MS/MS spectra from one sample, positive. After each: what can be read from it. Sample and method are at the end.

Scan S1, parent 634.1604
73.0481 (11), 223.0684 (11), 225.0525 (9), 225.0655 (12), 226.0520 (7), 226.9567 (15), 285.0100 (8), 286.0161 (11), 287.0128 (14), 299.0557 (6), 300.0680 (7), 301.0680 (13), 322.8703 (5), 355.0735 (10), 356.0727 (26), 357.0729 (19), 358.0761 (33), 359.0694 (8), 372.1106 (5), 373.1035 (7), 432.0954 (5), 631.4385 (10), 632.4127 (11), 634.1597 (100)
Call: Formula candidates: C32H28NO13+ (82% of fragment height). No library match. It comes off at 548 s.

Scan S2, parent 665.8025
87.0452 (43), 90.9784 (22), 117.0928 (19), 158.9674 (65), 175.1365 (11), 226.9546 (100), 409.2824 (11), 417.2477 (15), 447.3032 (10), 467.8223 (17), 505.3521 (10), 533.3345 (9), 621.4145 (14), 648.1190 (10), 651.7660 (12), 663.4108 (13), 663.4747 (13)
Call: Small ions: 117.0928 C6H13O2+, 87.0452 C4H7O2+. Formula: undetermined. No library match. It comes off at 673 s.

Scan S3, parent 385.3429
72.0820 (9, C4H10N+), 93.0715 (4, C7H9+), 95.0831 (5), 107.0881 (6), 109.1007 (5, C8H13+), 135.1164 (5, C10H15+), 149.1344 (4, C11H17+), 159.1206 (9), 161.1322 (5, C12H17+), 177.1292 (4, C12H17O+), 211.1471 (5), 332.2936 (7, C22H38NO+ loss of 2 H2O + NH3), 350.3059 (100, C22H40NO2+ loss of H2O + NH3), 351.3093 (40), 353.2502 (7), 367.3336 (42, C22H43N2O2+ loss of H2O), 368.3345 (8), 369.2774 (7), 383.2427 (31), 385.3447 (6, precursor)
Call: Tentative composition C22H45N2O3+. (p = 0.72). It comes off at 326 s.

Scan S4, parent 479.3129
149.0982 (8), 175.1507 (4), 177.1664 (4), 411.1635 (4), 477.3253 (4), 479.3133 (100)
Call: Tentative composition C29H44NaO4+. This ion alone may not settle the call. It comes off at 393 s.

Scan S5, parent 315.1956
93.0738 (6), 105.0706 (9, C8H9+), 107.0837 (7), 109.1018 (10, C8H13+), 121.1013 (10, C9H13+ loss of C11H14O3), 131.0885 (8), 143.0851 (9, C11H11+ loss of C9H16O3), 145.0659 (9, C10H9O+ loss of C10H18O2), 145.1011 (11, C11H13+ loss of C9H14O3), 147.0818 (8, C10H11O+ loss of C10H16O2), 147.1161 (9, C11H15+ loss of C9H12O3), 149.0949 (10), 149.1328 (6, C11H17+ loss of C9H10O3), 163.1103 (6), 171.0812 (14, C12H11O+ loss of C8H16O2), 172.0821 (7), 173.0996 (6), 173.1336 (6, C13H17+ loss of C7H10O3), 187.1130 (100, C13H15O+ loss of C7H12O2), 188.1160 (13), 197.1296 (7), 199.1113 (14, C14H15O+ loss of C6H12O2), 203.1463 (6), 209.1319 (8, C16H17+ loss of C4H10O3), 213.1302 (12), 215.1415 (6), 227.1436 (6, C16H19O+ loss of C4H8O2), 238.1489 (6), 251.1475 (12), 253.1954 (7, C19H25+ loss of CH2O3), 271.2077 (9, C19H27O+ loss of CO2), 279.1274 (7), 282.1485 (12), 283.1570 (21), 313.2391 (8), 315.1976 (18, precursor)
Call: [M+H]+ of C20H26O3; probably CC(C)c1ccc2c(c1)C(=O)CC1C(C)(C(=O)O)CCCC21C or a near isomer. (p = 0.84). It comes off at 396 s.
Candidates, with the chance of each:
45% CC(C)c1ccc2c(c1)C(=O)CC1C(C)(C(=O)O)CCCC21C as [M+H]+
13% CC(C)c1ccc2c(c1)C(=O)CC1C(C)(OC=O)CCCC21C as [M+H]+
7% CC(C)c1ccc2c(c1)C(OO)CC1C(C)(C(=O)O)CCCC21C as [M+H-H2O]+
4% 12-Oxograndiflorenic acid, C=C1CC23CCC4C(C)(C(=O)O)CCCC4(C)C2=CC(=O)C1C3 as [M+H]+
31% not listed

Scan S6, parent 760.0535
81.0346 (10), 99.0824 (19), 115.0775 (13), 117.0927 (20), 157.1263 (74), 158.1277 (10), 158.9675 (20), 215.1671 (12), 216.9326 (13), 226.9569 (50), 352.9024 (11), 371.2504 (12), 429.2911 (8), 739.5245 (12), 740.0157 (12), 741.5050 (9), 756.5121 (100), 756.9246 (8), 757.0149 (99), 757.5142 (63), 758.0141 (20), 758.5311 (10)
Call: Small ions: 117.0927 C6H13O2+, 81.0346 C5H5O+. Formula: undetermined. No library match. It comes off at 625 s.

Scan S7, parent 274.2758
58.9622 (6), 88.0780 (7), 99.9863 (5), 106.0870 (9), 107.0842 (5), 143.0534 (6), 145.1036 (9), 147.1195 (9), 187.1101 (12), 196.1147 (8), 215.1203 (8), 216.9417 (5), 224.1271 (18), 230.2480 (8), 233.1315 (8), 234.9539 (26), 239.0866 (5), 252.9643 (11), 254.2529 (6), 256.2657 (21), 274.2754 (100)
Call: Tentative composition C16H36NO2+. It comes off at 335 s.

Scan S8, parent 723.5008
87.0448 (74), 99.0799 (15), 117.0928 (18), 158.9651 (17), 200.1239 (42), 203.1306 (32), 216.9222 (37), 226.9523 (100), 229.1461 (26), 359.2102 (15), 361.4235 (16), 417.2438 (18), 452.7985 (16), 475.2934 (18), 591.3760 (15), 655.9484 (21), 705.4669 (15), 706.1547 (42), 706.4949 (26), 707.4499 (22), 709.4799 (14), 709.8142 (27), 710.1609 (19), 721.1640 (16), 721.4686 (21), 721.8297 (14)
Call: Small ions: 117.0928 C6H13O2+, 87.0448 C4H7O2+. Formula: undetermined. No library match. It comes off at 726 s.

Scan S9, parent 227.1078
91.0541 (56, C7H7+ loss of C8H8O2), 95.0488 (11, C6H7O+ loss of C9H8O), 103.0554 (25, C8H7+ loss of C7H8O2), 105.0464 (8), 107.0477 (7), 115.0532 (18), 117.0720 (25), 121.0648 (63, C8H9O+ loss of C7H6O), 123.0427 (14), 128.0613 (7), 129.0714 (7, C10H9+ loss of C5H6O2), 135.0455 (7, C8H7O2+ loss of C7H8), 141.0712 (22, C11H9+ loss of C4H6O2), 143.0857 (10, C11H11+ loss of C4H4O2), 149.0618 (33), 152.0624 (47), 153.0691 (10), 165.0708 (100, C13H9+ loss of C2H6O2), 166.0782 (74), 167.0855 (50, C13H11+ loss of C2H4O2), 168.0947 (9), 169.0668 (10, C12H9O+ loss of C3H6O), 176.0613 (22), 177.0698 (34, C14H9+ loss of CH6O2), 178.0787 (32), 179.0840 (11), 181.0682 (8), 183.0799 (21, C13H11O+ loss of C2H4O), 184.0899 (12), 194.0737 (56), 195.0799 (35, C14H11O+ loss of CH4O), 196.0874 (13), 209.0995 (16), 211.0756 (29, C14H11O2+ loss of CH4), 212.0854 (48), 227.1070 (34, precursor)
Call: Tentatively Pinosylvin methyl ether, COc1cc(O)cc(C=Cc2ccccc2)c1 (C15H14O2, [M+H]+). Class: Stilbenes. (p = 0.62). It comes off at 357 s.
Candidates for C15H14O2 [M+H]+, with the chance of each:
62% Pinosylvin methyl ether, COc1cc(O)cc(C=Cc2ccccc2)c1
6% 5-methoxy-2-[(E)-2-phenylethenyl]phenol, COc1ccc(C=Cc2ccccc2)c(O)c1
32% not listed

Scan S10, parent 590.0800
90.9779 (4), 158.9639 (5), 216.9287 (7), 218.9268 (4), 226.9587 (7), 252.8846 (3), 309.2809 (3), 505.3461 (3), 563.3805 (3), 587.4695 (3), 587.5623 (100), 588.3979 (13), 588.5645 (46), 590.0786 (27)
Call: Reads as inorganic or metal-containing ion. (p = 0.80). It comes off at 623 s.

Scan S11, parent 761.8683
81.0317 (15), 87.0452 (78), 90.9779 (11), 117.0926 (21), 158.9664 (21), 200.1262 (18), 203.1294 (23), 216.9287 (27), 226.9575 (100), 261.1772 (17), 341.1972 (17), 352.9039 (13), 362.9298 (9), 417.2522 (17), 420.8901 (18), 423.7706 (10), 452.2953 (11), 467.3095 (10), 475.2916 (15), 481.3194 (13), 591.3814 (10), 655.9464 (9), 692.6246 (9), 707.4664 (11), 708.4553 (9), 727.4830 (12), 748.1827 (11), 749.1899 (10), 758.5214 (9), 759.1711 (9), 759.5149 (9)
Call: Small ions: 117.0926 C6H13O2+, 87.0452 C4H7O2+. Formula: undetermined. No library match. It comes off at 659 s.

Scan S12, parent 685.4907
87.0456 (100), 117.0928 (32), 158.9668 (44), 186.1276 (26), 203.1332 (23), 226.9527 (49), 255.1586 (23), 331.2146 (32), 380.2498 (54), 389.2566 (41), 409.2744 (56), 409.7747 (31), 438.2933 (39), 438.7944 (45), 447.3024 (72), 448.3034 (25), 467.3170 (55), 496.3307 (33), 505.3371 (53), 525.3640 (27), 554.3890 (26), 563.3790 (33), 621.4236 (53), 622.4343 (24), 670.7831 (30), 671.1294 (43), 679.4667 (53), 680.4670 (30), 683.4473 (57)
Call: Small ions: 117.0928 C6H13O2+, 87.0456 C4H7O2+. Formula: undetermined. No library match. It comes off at 698 s.

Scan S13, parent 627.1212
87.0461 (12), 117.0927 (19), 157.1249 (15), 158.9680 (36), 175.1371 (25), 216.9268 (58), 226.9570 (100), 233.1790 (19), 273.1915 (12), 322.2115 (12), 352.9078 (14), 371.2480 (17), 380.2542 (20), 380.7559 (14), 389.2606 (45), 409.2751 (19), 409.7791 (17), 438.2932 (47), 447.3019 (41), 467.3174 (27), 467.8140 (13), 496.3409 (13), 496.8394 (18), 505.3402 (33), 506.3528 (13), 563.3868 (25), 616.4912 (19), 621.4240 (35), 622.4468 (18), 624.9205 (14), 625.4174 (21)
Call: Reads as inorganic or metal-containing ion. A better scan would help confirm this. (p = 0.76). It comes off at 650 s.

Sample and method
Organism or sample type: Mus musculus
Acquired on: maXis
Preparation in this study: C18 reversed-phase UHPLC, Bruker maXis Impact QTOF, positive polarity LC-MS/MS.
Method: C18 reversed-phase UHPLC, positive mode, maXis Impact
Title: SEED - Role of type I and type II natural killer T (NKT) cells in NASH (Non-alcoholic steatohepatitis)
